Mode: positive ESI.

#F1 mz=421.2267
over 20%: 341.2660 [C18H38NaO4+ loss of SO3]; 342.2677
5 to 20%: 227.2040
up to 5%: 147.9809; 205.1479; 239.1456 [C10H23O6+]; 289.1772; 319.2935; 323.2520 [C18H36NaO3+ loss of H2O4S]; 419.2729
Assignment: C18H38NaO7S+; most likely C18H38O7S as [M+Na]+. No structure assigned. (p = 0.73). tR 380 s.
Ranked candidates for C18H38O7S [M+Na]+: 2-[2-(2-dodecoxyethoxy)ethoxy]ethyl hydrogen sulfate, CCCCCCCCCCCCOCCOCCOCCOS(=O)(=O)O: 0.52; other: 0.48

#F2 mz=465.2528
over 20%: 385.2918 [C20H42NaO5+ loss of SO3]
5 to 20%: 129.0662; 143.1072 [C8H15O2+]; 163.1093; 195.1188; 231.1912; 363.3149; 365.3050; 386.2918; 463.2961
Assignment: Tentatively CCCCCCCCCCCCOCCOCCOCCOCCOS(=O)(=O)O or a related isomer (C20H42O8S, [M+Na]+). A better scan would help confirm this. (p = 0.57). tR 383 s.
Ranked candidates for C20H42O8S [M+Na]+: CCCCCCCCCCCCOCCOCCOCCOCCOS(=O)(=O)O: 0.57; other: 0.43

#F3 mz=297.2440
over 20%: 169.1587 [C11H21O+]; 183.1371 [C11H19O2+]; 251.2345 [C17H31O+ loss of CH2O2]
5 to 20%: 141.1262 [C9H17O+]; 153.1242; 184.1405; 233.2225 [C17H29+ loss of CH2O2 + H2O]; 252.2403; 275.2539; 279.2323 [C18H31O2+ loss of H2O]
Assignment: C18H33O3+; most likely C18H32O3 as [M+H]+. No structure assigned. (p = 0.86). tR 384 s.

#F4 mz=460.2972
over 20%: 363.3102 [C20H43O5+ loss of H3NO3S]
5 to 20%: 106.0766; 127.1489 [C9H19+]; 133.0857 [C6H13O3+]; 195.1224 [C8H19O5+]; 219.1676; 364.3117; 369.1628; 380.3308; 441.3174
Assignment: Tentatively CCCCCCCCCCCCOCCOCCOCCOCCOS(=O)(=O)O or a related isomer (C20H42O8S, [M+NH4]+). Likely class: Organic sulfuric acids and derivatives. (p = 0.59). tR 384 s.
Ranked candidates for C20H42O8S [M+NH4]+: CCCCCCCCCCCCOCCOCCOCCOCCOS(=O)(=O)O: 0.59; other: 0.41

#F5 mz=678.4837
over 20%: 365.1323; 661.4545 [C35H65O11+ loss of NH3]; 678.4766 [C35H68NO11+ (precursor)]
5 to 20%: 133.0861 [C6H13O3+]; 255.1606; 291.2317 [C19H31O2+]; 337.0983; 347.1948 [C24H27O2+]; 662.4644; 675.3997
Assignment: Tentative composition C35H68NO11+. A better scan would help confirm this. (p = 0.68). tR 386 s.

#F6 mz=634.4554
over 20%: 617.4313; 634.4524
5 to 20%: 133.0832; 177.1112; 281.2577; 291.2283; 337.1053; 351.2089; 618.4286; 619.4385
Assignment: Tentative composition C33H64NO10+. A better scan would help confirm this. tR 387 s.

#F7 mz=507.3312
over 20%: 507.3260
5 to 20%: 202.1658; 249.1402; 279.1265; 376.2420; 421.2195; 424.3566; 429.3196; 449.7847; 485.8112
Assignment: Tentative composition C27H48NaO7+. This ion alone may not settle the call. tR 388 s.

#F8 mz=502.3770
over 20%: 291.2303; 359.2046 [C18H31O7+]; 360.2071; 407.3345 [C22H47O6+ loss of C5H5NO]; 485.3453 [C27H49O7+ loss of NH3]; 486.3514; 502.3723 [C27H52NO7+ (precursor)]
5 to 20%: 133.0849; 247.2047 [C17H27O+]; 424.3569
Assignment: C27H52NO7+; most likely C27H48O7 as [M+NH4]+. No structure assigned. A better scan would help confirm this. (p = 0.80). tR 388 s.
Ranked candidates for C27H48O7 [M+NH4]+: CCCCCCC(C)(C)c1ccc(OCCOCCOCCOCCOCCOCCO)cc1: 0.11; CCCCCCCCCc1ccc(OCCOCCOCCOCCOCCOCCO)cc1: 0.03; other: 0.86

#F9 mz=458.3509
over 20%: 315.1800 [C16H27O6+]; 316.1796; 441.3187 [C25H45O6+ loss of NH3]; 442.3232
5 to 20%: 121.0646 [C8H9O+]; 133.0842; 134.0889; 165.0909 [C10H13O2+]; 221.1368; 291.2316
Assignment: Tentatively CCCCCCC(C)(C)c1ccc(OCCOCCOCCOCCOCCO)cc1 or a related isomer (C25H44O6, [M+NH4]+). Likely class: Benzene and substituted derivatives. (p = 0.51). tR 389 s.
Ranked candidates for C25H44O6 [M+NH4]+: CCCCCCC(C)(C)c1ccc(OCCOCCOCCOCCOCCO)cc1: 0.42; CCCCCCCCCc1ccc(OCCOCCOCCOCCOCCO)cc1: 0.06; CCCCCC(C)(CC)c1ccc(OCCOCCOCCOCCOCCO)cc1: 0.04; other: 0.48

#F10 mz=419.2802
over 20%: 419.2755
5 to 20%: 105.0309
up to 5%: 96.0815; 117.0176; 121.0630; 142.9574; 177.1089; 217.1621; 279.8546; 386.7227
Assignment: Tentative composition C23H40NaO5+. This ion alone may not settle the call. tR 389 s.

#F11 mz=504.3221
over 20%: 407.3355 [C22H47O6+ loss of H3NO3S]; 408.3390; 424.3631; 485.3482
5 to 20%: 133.0851 [C6H13O3+]; 177.1122 [C8H17O4+]; 221.1373 [C10H21O5+]; 359.2019; 425.3654; 498.8585
Assignment: Tentatively C12-alkyl-5-ethoxy-sulfate, CCCCCCCCCCCCOCCOCCOCCOCCOCCOS(=O)(=O)O or a related isomer (C22H46O9S, [M+NH4]+). A better scan would help confirm this. (p = 0.55). tR 390 s.
Ranked candidates for C22H46O9S [M+NH4]+: C12-alkyl-5-ethoxy-sulfate, CCCCCCCCCCCCOCCOCCOCCOCCOCCOS(=O)(=O)O: 0.55; other: 0.45

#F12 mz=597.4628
over 20%: 173.1514 [C10H21O2+]; 583.4398 [C30H63O10+ loss of CH2]
5 to 20%: 115.1108 [C7H15O+]; 133.0834 [C6H13O3+]; 177.1112 [C8H17O4+]; 221.1379 [C10H21O5+]; 257.2467 [C16H33O2+]; 301.2762; 415.2502 [C18H39O10+]; 584.4435
Assignment: Tentative composition C31H65O10+. A better scan would help confirm this. (p = 0.56). tR 397 s.

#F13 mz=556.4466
over 20%: 371.2271 [C16H35O9+]; 539.4125 [C28H59O9+ loss of NH3]; 540.4179; 556.4406 [C28H62NO9+ (precursor)]
5 to 20%: 127.1489 [C9H19+]; 133.0855 [C6H13O3+]; 221.1368 [C10H21O5+]; 257.2469 [C16H33O2+]; 301.2727 [C18H37O3+]; 541.4083
Assignment: C28H62NO9+; most likely C28H58O9 as [M+NH4]+. No structure assigned. A better scan would help confirm this. (p = 0.72). tR 397 s.
Ranked candidates for C28H58O9 [M+NH4]+: Octaethylene glycol monododecyl ether, CCCCCCCCCCCCOCCOCCOCCOCCOCCOCCOCCOCCO: 0.33; other: 0.67

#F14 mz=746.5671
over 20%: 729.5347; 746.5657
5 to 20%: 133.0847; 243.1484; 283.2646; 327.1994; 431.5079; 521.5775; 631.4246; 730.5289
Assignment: Tentative composition C37H80NO13+. A better scan would help confirm this. tR 397 s.

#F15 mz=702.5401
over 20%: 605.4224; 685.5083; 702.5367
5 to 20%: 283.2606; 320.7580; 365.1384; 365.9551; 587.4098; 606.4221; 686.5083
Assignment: Tentative composition C35H76NO12+. A better scan would help confirm this. tR 397 s.

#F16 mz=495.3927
over 20%: 133.0858 [C6H13O3+]; 169.1940 [C12H25+]; 177.1106 [C8H17O4+]; 221.1366 [C10H21O5+]; 257.2457 [C16H33O2+]; 301.2714 [C18H37O3+]; 327.2017 [C14H31O8+]; 451.3633 [C24H51O7+ loss of C2H4O]; 495.3874 [C26H55O8+ (precursor)]
5 to 20%: 134.0895
Assignment: Tentative composition C26H55O8+. A better scan would help confirm this. (p = 0.65). tR 399 s.
Ranked candidates for C26H54O8 [M+H]+: Dodecylheptaglycol, CCCCCCCCCCCCOCCOCCOCCOCCOCCOCCOCCO: 0.27; CCCCCCCCCCCCC(O)COCCOCCOCCOCCOCCOCCO: 0.03; CCCCCCCC(CCCC)OCCOCCOCCOCCOCCOCCOCCO: 0.03; other: 0.67

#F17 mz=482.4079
over 20%: 133.0851; 177.1105; 283.1744 [C12H27O7+]; 465.3728 [C25H53O7+ loss of NH3]; 466.3842; 482.4013 [C25H56NO7+ (precursor)]
5 to 20%: 199.1225; 221.1339; 284.1858; 467.3825
Assignment: C25H56NO7+; most likely C25H52O7 as [M+NH4]+. No structure assigned. A better scan would help confirm this. (p = 0.78). tR 399 s.
Ranked candidates for C25H52O7 [M+NH4]+: CCCCCCCCCCCCCOCCOCCOCCOCCOCCOCCO: 0.27; CC(C)CCCCCCCCCCOCCOCCOCCOCCOCCOCCO: 0.12; other: 0.61

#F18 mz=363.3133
over 20%: 133.0856; 177.1106; 195.1222 [C8H19O5+]; 363.3080 [C20H43O5+ (precursor)]
5 to 20%: 151.0945 [C6H15O4+]; 169.1942 [C12H25+]; 196.1274; 213.2169; 257.2462 [C16H33O2+]; 319.2751
Assignment: Tentatively 3,6,9,12-Tetraoxatetracosan-1-ol, CCCCCCCCCCCCOCCOCCOCCOCCO or a related isomer (C20H42O5, [M+H]+). Likely class: Organooxygen compounds. (p = 0.56). tR 401 s.
Ranked candidates for C20H42O5 [M+H]+: 3,6,9,12-Tetraoxatetracosan-1-ol, CCCCCCCCCCCCOCCOCCOCCOCCO: 0.56; 2-[2-[2-[2-(3-methylundecoxy)ethoxy]ethoxy]ethoxy]ethanol, CCCCCCCCC(C)CCOCCOCCOCCOCCO: 0.04; 2-[2-[2-[2-(5-methylundecoxy)ethoxy]ethoxy]ethoxy]ethanol, CCCCCCC(C)CCCCOCCOCCOCCOCCO: 0.04; other: 0.36

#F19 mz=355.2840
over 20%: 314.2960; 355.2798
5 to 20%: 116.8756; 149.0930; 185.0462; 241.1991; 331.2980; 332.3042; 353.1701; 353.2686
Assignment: Composition C21H39O4+; not identified further. A better scan would help confirm this. tR 403 s.

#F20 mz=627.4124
over 20%: 325.1965; 326.2005
5 to 20%: 283.2614 [C18H35O2+]; 327.2016
up to 5%: 177.1093 [C8H17O4+]; 219.1293; 284.2660; 359.1672; 371.2312; 625.3462
Assignment: C32H60NaO10+; most likely C16H30O5 as [2M+Na]+. No structure assigned. This ion alone may not settle the call. (p = 0.74). tR 404 s.

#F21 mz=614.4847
over 20%: 597.4566 [C31H65O10+ loss of NH3]; 614.4821 [C31H68NO10+ (precursor)]
5 to 20%: 133.0843 [C6H13O3+]; 177.1091 [C8H17O4+]; 283.2614 [C18H35O2+]; 415.2499 [C18H39O10+]; 598.4590
up to 5%: 239.2364 [C16H31O+]; 271.2667; 416.2657
Assignment: C31H68NO10+; most likely C31H64O10 as [M+NH4]+. No structure assigned. Likely class: Organooxygen compounds. A better scan would help confirm this. (p = 0.84). tR 406 s.
Ranked candidates for C31H64O10 [M+NH4]+: CCCCCCCCCCCCCOCCOCCOCCOCCOCCOCCOCCOCCOCCO: 0.29; CC(C)CCCCCCCCCCOCCOCCOCCOCCOCCOCCOCCOCCOCCO: 0.06; CCCCCCCCCCC(C)COCCOCCOCCOCCOCCOCCOCCOCCOCCO: 0.05; other: 0.60

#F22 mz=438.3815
over 20%: 133.0861; 239.1473 [C10H23O6+]; 421.3511 [C23H49O6+ loss of NH3]
5 to 20%: 177.1102; 183.2127; 355.2798; 356.2878; 422.3538; 423.3551; 438.3757 [C23H52NO6+ (precursor)]
Assignment: Tentative composition C23H52NO6+. A better scan would help confirm this. (p = 0.66). tR 407 s.
Ranked candidates for C23H48O6 [M+NH4]+: 2-[2-[2-[2-(2-tridecoxyethoxy)ethoxy]ethoxy]ethoxy]ethanol, CCCCCCCCCCCCCOCCOCCOCCOCCOCCO: 0.09; CC(C)CCCCCCCCCCOCCOCCOCCOCCOCCO: 0.03; other: 0.88

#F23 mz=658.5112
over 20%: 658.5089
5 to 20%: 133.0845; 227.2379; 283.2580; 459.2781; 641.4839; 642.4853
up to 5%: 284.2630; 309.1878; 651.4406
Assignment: Composition C33H72NO11+; not identified further. A better scan would help confirm this. tR 411 s.

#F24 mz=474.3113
over 20%: 195.1180; 377.3258 [C21H45O5+ loss of H3NO3S]; 378.3302
5 to 20%: 141.1116; 147.9784; 149.1270; 199.1188; 315.1793; 345.2322; 472.7837
Assignment: Tentative composition C21H48NO8S+. A better scan would help confirm this. (p = 0.74). tR 413 s.
Ranked candidates for C21H44O8S [M+NH4]+: CCCCCCCCCCCCCOCCOCCOCCOCCOS(=O)(=O)O: 0.32; other: 0.68

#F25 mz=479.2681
over 20%: 177.1104 [C8H17O4+]; 283.1715; 399.3065 [C21H44NaO5+ loss of SO3]; 465.3768; 466.3839
5 to 20%: 133.0823; 271.2605 [C17H35O2+]; 315.2874 [C19H39O3+]; 400.3124; 477.3293
Assignment: C21H44NaO8S+; most likely C21H44O8S as [M+Na]+. No structure assigned. (p = 0.71). tR 414 s.
Ranked candidates for C21H44O8S [M+Na]+: CCCCCCCCCCCCCOCCOCCOCCOCCOS(=O)(=O)O: 0.53; other: 0.47

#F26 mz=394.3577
over 20%: 195.1208 [C8H19O5+]; 377.3242 [C21H45O5+ loss of NH3]
5 to 20%: 133.0851; 177.1075; 196.1245; 271.2639; 378.3262
up to 5%: 113.1329 [C8H17+]; 121.1001 [C9H13+]; 141.1139
Assignment: C21H48NO5+; most likely C21H44O5 as [M+NH4]+. No structure assigned. Likely class: Organooxygen compounds. (p = 0.89). tR 416 s.
Ranked candidates for C21H44O5 [M+NH4]+: 2-[2-[2-(2-tridecoxyethoxy)ethoxy]ethoxy]ethanol, CCCCCCCCCCCCCOCCOCCOCCOCCO: 0.25; 2-[2-[2-[2-(11-methyldodecoxy)ethoxy]ethoxy]ethoxy]ethanol, CC(C)CCCCCCCCCCOCCOCCOCCOCCO: 0.03; other: 0.72

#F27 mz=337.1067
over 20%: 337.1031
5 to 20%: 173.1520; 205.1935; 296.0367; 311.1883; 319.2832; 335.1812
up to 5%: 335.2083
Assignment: Tentative composition C18H18NaO5+. This ion alone may not settle the call. tR 418 s.

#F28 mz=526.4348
over 20%: 177.1106; 327.1970 [C14H31O8+]; 509.4022 [C27H57O8+ loss of NH3]; 510.4077; 526.4284 [C27H60NO8+ (precursor)]
5 to 20%: 133.0820; 221.1358; 271.2589 [C17H35O2+]; 316.2890; 511.4047
Assignment: C27H60NO8+; most likely C27H56O8 as [M+NH4]+. No structure assigned. A better scan would help confirm this. (p = 0.79). tR 420 s.
Ranked candidates for C27H56O8 [M+NH4]+: CC(C)CCCCCCCCCCOCCOCCOCCOCCOCCOCCOCCO: 0.12; CCCCCCCCCCCCCOCCOCCOCCOCCOCCOCCOCCO: 0.09; other: 0.79

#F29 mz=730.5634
over 20%: 173.1537 [C10H21O2+]; 730.5675 [C37H80NO12+ (precursor)]
5 to 20%: 115.1093 [C7H15O+]; 175.1323 [C9H19O3+]; 231.1949 [C13H27O3+]; 289.2346 [C16H33O4+]; 713.5405 [C37H77O12+ loss of NH3]
up to 5%: 232.1961; 290.2376; 347.2791 [C19H39O5+]
Assignment: Tentative composition C37H80NO12+. This ion alone may not settle the call. (p = 0.59). tR 434 s.

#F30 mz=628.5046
over 20%: 283.2610 [C18H35O2+]; 611.4703 [C32H67O10+ loss of NH3]; 628.4969 [C32H70NO10+ (precursor)]
5 to 20%: 133.0839 [C6H13O3+]; 177.1102 [C8H17O4+]; 221.1351 [C10H21O5+]; 284.2649; 415.2492 [C18H39O10+]; 612.4690 [C31H66NO10+ loss of CH4]; 620.4055
Assignment: Tentative composition C32H70NO10+. A better scan would help confirm this. (p = 0.72). tR 437 s.

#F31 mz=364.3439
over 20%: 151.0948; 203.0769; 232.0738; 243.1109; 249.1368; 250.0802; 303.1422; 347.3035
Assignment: Tentative composition C20H46NO4+. A better scan would help confirm this. Much of the strong signal is not assigned to this ion. tR 438 s.

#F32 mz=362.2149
over 20%: 105.0316 [C7H5O+]; 163.0751 [C10H11O2+]; 195.0993; 203.0734; 204.0777 [C15H10N+ (piece *C(C#N)=C(c1ccccc1)c1ccccc1)]; 250.0857 [C16H12NO2+ (piece *OC(=O)C(C#N)=C(c1ccccc1)c1ccccc1)]
5 to 20%: 164.0799; 232.0749 [C16H10NO+ (piece *C(=O)C(C#N)=C(c1ccccc1)c1ccccc1)]; 251.0871; 329.2487
Assignment: [M+H]+ of C24H27NO2, probably Octocrylene, CCCCC(CC)COC(=O)C(C#N)=C(c1ccccc1)c1ccccc1. Likely class: Benzene and substituted derivatives. (p = 0.86). tR 441 s.
Ranked candidates for C24H27NO2 [M+H]+: Octocrylene, CCCCC(CC)COC(=O)C(C#N)=C(c1ccccc1)c1ccccc1: 0.86; octan-2-yl 2-cyano-3,3-diphenylprop-2-enoate, CCCCCCC(C)OC(=O)C(C#N)=C(c1ccccc1)c1ccccc1: 0.05; other: 0.09

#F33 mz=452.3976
over 20%: 239.1485 [C10H23O6+]; 285.2774; 435.3669 [C24H51O6+ loss of NH3]
5 to 20%: 133.0809; 195.1187; 240.1526; 365.1604; 369.2909; 391.3370 [C22H47O5+ loss of C2H7NO]; 436.3699
Assignment: C24H54NO6+; most likely C24H50O6 as [M+NH4]+. No structure assigned. Likely class: Organooxygen compounds. A better scan would help confirm this. (p = 0.85). tR 442 s.
Ranked candidates for C24H50O6 [M+NH4]+: CCCCCCCCCCCCCCOCCOCCOCCOCCOCCO: 0.42; other: 0.58

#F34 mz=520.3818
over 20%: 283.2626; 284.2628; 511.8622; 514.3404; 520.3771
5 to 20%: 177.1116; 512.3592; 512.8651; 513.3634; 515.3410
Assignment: Tentative composition C25H55NNaO8+. This ion alone may not settle the call. tR 445 s.

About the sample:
Sample origin: Homo sapiens
Mass spectrometer: maXis
Study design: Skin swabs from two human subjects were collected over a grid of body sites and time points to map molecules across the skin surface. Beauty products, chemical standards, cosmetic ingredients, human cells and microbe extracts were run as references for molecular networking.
Sample: material: skin swab
Title: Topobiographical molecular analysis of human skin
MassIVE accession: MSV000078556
